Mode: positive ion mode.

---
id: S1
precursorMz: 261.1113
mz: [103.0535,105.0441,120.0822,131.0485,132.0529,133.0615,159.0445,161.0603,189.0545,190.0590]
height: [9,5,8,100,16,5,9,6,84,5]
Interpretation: Tentatively Isomeranzin, COc1ccc2ccc(=O)oc2c1CC(=O)C(C)C or a related isomer (C15H16O4, [M+H]+). Class: Coumarins and derivatives. Confidence 0.56. Retention 2.5 min.
Fragment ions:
- 103.0535 = C8H7+
- 131.0485 = C9H7O+
- 159.0445 = C10H7O2+
- 161.0603 = C10H9O2+
- 189.0545 = C11H9O3+
Possible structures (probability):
- Meranzin, COc1ccc2ccc(=O)oc2c1CC(O)C(C)(C)O as [M+H-H2O]+: 13%
- Isomeranzin, COc1ccc2ccc(=O)oc2c1CC(=O)C(C)C as [M+H]+: 9%
- Meranzin, COc1ccc2ccc(=O)oc2c1CC1OC1(C)C as [M+H]+: 8%
- not listed: 70%

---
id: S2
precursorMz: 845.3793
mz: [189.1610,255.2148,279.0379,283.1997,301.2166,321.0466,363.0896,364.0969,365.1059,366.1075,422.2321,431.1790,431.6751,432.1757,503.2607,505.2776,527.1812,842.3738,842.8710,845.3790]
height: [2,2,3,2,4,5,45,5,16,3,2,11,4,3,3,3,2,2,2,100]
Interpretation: Ion formula probably C38H62NaO19+. Confidence 0.66. Retention 4.6 min.
Fragment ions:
- 301.2166 = C20H29O2+
- 321.0466 = C11H13O11+
- 527.1812 = C17H35O18+
- 845.3790 = C38H62NaO19+ precursor

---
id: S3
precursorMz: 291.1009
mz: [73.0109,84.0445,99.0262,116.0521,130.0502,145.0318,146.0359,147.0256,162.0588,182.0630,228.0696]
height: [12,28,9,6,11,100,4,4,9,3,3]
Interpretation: Tentatively CC=CSCC(NC(=O)CCC(N)C(=O)O)C(=O)O (C11H18N2O5S, [M+H]+). Class: Carboxylic acids and derivatives. Confidence 0.65. Retention 1.0 min.
Fragment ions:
- 73.0109 = C3H5S+
- 84.0445 = C4H6NO+
- 99.0262 = C5H7S+
- 116.0521 = C5H10NS+
- 130.0502 = C5H8NO3+
- 145.0318 = C6H9O2S+
- 147.0256 = C9H7S+
- 162.0588 = C6H12NO2S+
Possible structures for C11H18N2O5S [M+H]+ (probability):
- CC=CSCC(NC(=O)CCC(N)C(=O)O)C(=O)O: 65%
- not listed: 35%

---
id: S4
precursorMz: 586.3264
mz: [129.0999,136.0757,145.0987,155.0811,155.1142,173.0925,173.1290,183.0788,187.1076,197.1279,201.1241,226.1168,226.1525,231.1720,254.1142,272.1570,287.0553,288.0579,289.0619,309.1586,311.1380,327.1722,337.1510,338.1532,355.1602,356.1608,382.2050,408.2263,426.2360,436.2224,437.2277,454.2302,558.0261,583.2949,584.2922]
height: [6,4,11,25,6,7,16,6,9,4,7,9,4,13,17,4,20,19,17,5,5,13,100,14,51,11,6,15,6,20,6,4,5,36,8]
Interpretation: Ion formula probably C28H45N5NaO7+. Another ion of the same compound would help confirm this. Confidence 0.61. Retention 3.8 min.
Fragment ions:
- 136.0757 = C8H10NO+
- 155.0811 = C7H11N2O2+
- 187.1076 = C8H15N2O3+
- 226.1168 = C8H17N3NaO3+
- 231.1720 = C14H24NaO+
- 327.1722 = C19H23N2O3+
- 382.2050 = C15H29N5NaO5+

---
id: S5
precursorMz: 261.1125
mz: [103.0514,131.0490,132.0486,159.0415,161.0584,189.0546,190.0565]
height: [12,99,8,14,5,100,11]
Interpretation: Tentatively Isomeranzin, COc1ccc2ccc(=O)oc2c1CC(=O)C(C)C or a related isomer (C15H16O4, [M+H]+). Class: Coumarins and derivatives. Confidence 0.56. Retention 1.4 min.
Fragment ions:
- 131.0490 = C9H7O+
- 189.0546 = C11H9O3+
Possible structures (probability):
- Meranzin, COc1ccc2ccc(=O)oc2c1CC(O)C(C)(C)O as [M+H-H2O]+: 13%
- Isomeranzin, COc1ccc2ccc(=O)oc2c1CC(=O)C(C)C as [M+H]+: 9%
- Meranzin, COc1ccc2ccc(=O)oc2c1CC1OC1(C)C as [M+H]+: 8%
- not listed: 70%

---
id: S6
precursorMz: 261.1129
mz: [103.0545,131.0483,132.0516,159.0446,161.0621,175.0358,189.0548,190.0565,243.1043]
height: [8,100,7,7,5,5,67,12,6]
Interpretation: Tentatively Isomeranzin, COc1ccc2ccc(=O)oc2c1CC(=O)C(C)C or a related isomer (C15H16O4, [M+H]+). Class: Coumarins and derivatives. Confidence 0.56. Retention 3.5 min.
Fragment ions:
- 103.0545 = C8H7+
- 131.0483 = C9H7O+
- 159.0446 = C10H7O2+
- 189.0548 = C11H9O3+
Possible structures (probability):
- Meranzin, COc1ccc2ccc(=O)oc2c1CC(O)C(C)(C)O as [M+H-H2O]+: 13%
- Isomeranzin, COc1ccc2ccc(=O)oc2c1CC(=O)C(C)C as [M+H]+: 9%
- Meranzin, COc1ccc2ccc(=O)oc2c1CC1OC1(C)C as [M+H]+: 8%
- not listed: 70%

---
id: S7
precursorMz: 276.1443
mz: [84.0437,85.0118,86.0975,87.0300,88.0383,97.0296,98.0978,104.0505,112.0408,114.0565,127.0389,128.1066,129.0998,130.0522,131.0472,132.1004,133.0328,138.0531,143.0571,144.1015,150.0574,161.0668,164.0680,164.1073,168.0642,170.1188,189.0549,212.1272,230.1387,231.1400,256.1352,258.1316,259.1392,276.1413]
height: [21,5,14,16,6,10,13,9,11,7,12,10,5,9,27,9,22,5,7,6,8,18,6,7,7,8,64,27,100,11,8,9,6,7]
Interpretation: Composition C12H22NO6+; not identified further. Another ion of the same compound would help confirm this. Retention 0.4 min.

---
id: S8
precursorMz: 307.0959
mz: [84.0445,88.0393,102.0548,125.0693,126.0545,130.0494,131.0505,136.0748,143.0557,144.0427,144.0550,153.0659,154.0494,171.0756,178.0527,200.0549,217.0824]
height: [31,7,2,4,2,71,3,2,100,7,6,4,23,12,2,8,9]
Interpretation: Composition C11H19N2O6S+; not identified further. Class: Carboxylic acids and derivatives. Confidence 0.99. Retention 0.4 min.
Fragment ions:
- 84.0445 = C4H6NO+
- 88.0393 = C3H6NO2+
- 130.0494 = C5H8NO3+
- 153.0659 = C7H9N2O2+
- 154.0494 = C7H8NO3+
- 171.0756 = C7H11N2O3+
- 200.0549 = C8H10NO5+
- 217.0824 = C8H13N2O5+
Possible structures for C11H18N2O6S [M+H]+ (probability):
- Glutamyl-S-(C3H5)-Cysteine sulfoxide, CC=C[S+]([O-])CC(NC(=O)CCC(N)C(=O)O)C(=O)O: 24%
- not listed: 76%

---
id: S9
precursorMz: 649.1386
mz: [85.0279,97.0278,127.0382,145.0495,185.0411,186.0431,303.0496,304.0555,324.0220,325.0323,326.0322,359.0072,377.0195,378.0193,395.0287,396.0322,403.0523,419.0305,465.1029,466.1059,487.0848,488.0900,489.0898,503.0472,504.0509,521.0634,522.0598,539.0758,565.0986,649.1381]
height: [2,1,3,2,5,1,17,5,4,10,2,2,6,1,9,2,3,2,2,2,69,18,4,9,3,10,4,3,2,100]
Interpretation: Tentatively q-Gal-glu, O=c1c(OC2OC(CO)C(O)C(O)C2O)c(-c2ccc(O)c(O)c2)oc2cc(OC3OC(CO)C(O)C(O)C3O)cc(O)c12 or a related isomer (C27H30O17, [M+Na]+). Class: Flavonoids. Confidence 0.52. Retention 3.5 min.
Fragment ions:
- 127.0382 = C6H7O3+
- 185.0411 = C6H10NaO5+
- 303.0496 = C15H11O7+
- 325.0323 = C15H10NaO7+
- 403.0523 = C15H15O13+
- 487.0848 = C21H20NaO12+
- 649.1381 = C27H30NaO17+ precursor
Possible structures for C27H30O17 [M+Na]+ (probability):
- q-Gal-glu, O=c1c(OC2OC(CO)C(O)C(O)C2O)c(-c2ccc(O)c(O)c2)oc2cc(OC3OC(CO)C(O)C(O)C3O)cc(O)c12: 10%
- not listed: 90%

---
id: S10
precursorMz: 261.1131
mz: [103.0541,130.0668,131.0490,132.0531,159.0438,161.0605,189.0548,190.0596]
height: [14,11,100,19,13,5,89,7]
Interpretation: Tentatively Isomeranzin, COc1ccc2ccc(=O)oc2c1CC(=O)C(C)C or a related isomer (C15H16O4, [M+H]+). Class: Coumarins and derivatives. Confidence 0.56. Retention 4.1 min.
Fragment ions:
- 103.0541 = C8H7+
- 131.0490 = C9H7O+
- 159.0438 = C10H7O2+
- 161.0605 = C10H9O2+
- 189.0548 = C11H9O3+
Possible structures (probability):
- Meranzin, COc1ccc2ccc(=O)oc2c1CC(O)C(C)(C)O as [M+H-H2O]+: 13%
- Isomeranzin, COc1ccc2ccc(=O)oc2c1CC(=O)C(C)C as [M+H]+: 9%
- Meranzin, COc1ccc2ccc(=O)oc2c1CC1OC1(C)C as [M+H]+: 8%
- not listed: 70%

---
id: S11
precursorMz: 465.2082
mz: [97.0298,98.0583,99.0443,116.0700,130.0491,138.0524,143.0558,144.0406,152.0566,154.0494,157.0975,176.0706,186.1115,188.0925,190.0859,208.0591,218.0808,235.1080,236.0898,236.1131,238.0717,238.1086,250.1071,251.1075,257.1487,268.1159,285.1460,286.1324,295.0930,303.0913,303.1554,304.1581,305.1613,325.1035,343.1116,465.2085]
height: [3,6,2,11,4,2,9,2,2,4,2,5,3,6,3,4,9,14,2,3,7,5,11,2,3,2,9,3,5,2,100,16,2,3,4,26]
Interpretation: Ion C19H33N2O11+, likely [M+H]+ of C19H32N2O11; structure open. Confidence 0.89. Retention 0.4 min.
Fragment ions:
- 116.0700 = C5H10NO2+
- 176.0706 = C10H10NO2+
- 188.0925 = C8H14NO4+
- 218.0808 = C12H12NO3+
- 235.1080 = C12H15N2O3+
- 238.0717 = C11H12NO5+
- 238.1086 = C12H16NO4+
- 250.1071 = C13H16NO4+
- 285.1460 = C13H21N2O5+
- 303.1554 = C13H23N2O6+
- 465.2085 = C19H33N2O11+ precursor
Possible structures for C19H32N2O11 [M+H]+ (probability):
- COC1=C(NC(CCC(N)=O)COC2OC(CO)C(O)C(O)C2O)CC(O)(CO)CC1=O: 38%
- COC1=C(NC(CCC(N)=O)COC2C(CO)OC(O)C(O)C2O)CC(O)(CO)CC1=O: 18%
- COC1=C(NC(CO)CCC(N)=O)CC(CO)(OC2C(CO)OC(O)C(O)C2O)CC1=O: 3%
- not listed: 41%

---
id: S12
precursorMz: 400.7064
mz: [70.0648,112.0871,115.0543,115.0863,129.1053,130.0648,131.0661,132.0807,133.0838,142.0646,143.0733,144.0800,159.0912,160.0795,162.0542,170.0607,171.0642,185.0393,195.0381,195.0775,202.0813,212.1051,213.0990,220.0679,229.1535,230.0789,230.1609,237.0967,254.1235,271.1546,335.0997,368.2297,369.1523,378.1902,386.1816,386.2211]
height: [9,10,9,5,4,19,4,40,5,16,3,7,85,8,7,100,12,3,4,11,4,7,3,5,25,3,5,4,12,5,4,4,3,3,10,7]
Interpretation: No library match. No formula scored well. Low-mass fragments fit 159.0912 C10H11N2+, 144.0800 C10H10N+, 142.0646 C10H8N+, 132.0807 C9H10N+, 130.0648 C9H8N+, 115.0543 C9H7+, 70.0648 C4H8N+. Often a marker: 159.0912 (tryptophan immonium), 130.0648 (indole methylene); isomers are possible. Retention 3.4 min.

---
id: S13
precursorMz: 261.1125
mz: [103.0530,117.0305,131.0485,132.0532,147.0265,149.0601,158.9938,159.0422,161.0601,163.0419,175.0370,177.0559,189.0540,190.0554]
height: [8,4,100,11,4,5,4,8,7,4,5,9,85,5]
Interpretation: Tentatively Isomeranzin, COc1ccc2ccc(=O)oc2c1CC(=O)C(C)C or a related isomer (C15H16O4, [M+H]+). Class: Coumarins and derivatives. Confidence 0.56. Retention 1.9 min.
Fragment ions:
- 103.0530 = C8H7+
- 131.0485 = C9H7O+
- 149.0601 = C9H9O2+
- 161.0601 = C10H9O2+
- 189.0540 = C11H9O3+
Possible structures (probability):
- Meranzin, COc1ccc2ccc(=O)oc2c1CC(O)C(C)(C)O as [M+H-H2O]+: 13%
- Isomeranzin, COc1ccc2ccc(=O)oc2c1CC(=O)C(C)C as [M+H]+: 9%
- Meranzin, COc1ccc2ccc(=O)oc2c1CC1OC1(C)C as [M+H]+: 8%
- not listed: 70%

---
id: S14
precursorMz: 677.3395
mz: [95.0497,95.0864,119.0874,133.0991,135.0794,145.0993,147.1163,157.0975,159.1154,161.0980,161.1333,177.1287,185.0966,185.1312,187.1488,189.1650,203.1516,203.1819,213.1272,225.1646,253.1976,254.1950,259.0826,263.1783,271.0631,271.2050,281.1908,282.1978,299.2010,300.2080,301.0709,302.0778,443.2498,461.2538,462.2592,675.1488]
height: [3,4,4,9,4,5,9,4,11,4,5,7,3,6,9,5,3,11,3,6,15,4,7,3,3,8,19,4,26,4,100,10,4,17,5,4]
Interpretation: Ion formula probably C32H53O15+. A better scan would help confirm this. Confidence 0.76. Retention 4.2 min.
Fragment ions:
- 135.0794 = C9H11O+
- 147.1163 = C11H15+
- 161.1333 = C12H17+
- 185.1312 = C14H17+
- 187.1488 = C14H19+
- 189.1650 = C14H21+
- 225.1646 = C17H21+
- 259.0826 = C11H15O7+
- 271.2050 = C19H27O+
- 281.1908 = C20H25O+
- 299.2010 = C20H27O2+
- 301.0709 = C16H13O6+

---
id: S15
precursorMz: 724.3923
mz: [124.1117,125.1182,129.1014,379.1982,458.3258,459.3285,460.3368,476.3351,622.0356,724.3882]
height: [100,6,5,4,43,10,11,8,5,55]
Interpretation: Ion formula probably C37H58NO13+. Confidence 0.58. Retention 4.4 min.
Fragment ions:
- 124.1117 = C8H14N+
- 458.3258 = C28H44NO4+
- 476.3351 = C28H46NO5+
- 724.3882 = C37H58NO13+ precursor

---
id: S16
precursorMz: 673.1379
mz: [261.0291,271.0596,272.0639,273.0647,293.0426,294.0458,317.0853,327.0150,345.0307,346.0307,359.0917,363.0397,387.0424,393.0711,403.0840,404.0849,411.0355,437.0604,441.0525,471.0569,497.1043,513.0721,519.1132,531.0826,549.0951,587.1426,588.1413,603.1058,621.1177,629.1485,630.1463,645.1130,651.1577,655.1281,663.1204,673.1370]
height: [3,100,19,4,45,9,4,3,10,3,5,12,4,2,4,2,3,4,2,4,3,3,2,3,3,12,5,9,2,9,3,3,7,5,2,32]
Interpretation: Tentatively Malonylapiin, O=C(O)CC(=O)OCC1OC(Oc2cc(O)c3c(=O)cc(-c4ccc(O)cc4)oc3c2)C(OC2OCC(O)(CO)C2O)C(O)C1O or a related isomer (C29H30O17, [M+Na]+). Class: Flavonoids. Confidence 0.52. Retention 4.3 min.
Fragment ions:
- 271.0596 = C15H11O5+
- 359.0917 = C22H15O5+
- 387.0424 = C11H15O15+
- 587.1426 = C28H27O14+
- 629.1485 = C28H30NaO15+
- 655.1281 = C29H28NaO16+
- 673.1370 = C29H30NaO17+ precursor
Possible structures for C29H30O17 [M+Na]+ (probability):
- Malonylapiin, O=C(O)CC(=O)OCC1OC(Oc2cc(O)c3c(=O)cc(-c4ccc(O)cc4)oc3c2)C(OC2OCC(O)(CO)C2O)C(O)C1O: 10%
- not listed: 90%

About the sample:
Source given for the study: food metagenome
Instrument: maXis
Sample metadata: material: food; method: C18 reverse phase, positive ESI, maXis Impact HD; extract: ethanol-water
Project: GFOP - Food - Plate1-26;28
Keywords: Food, Global FoodOmics, GFOP, Beverage
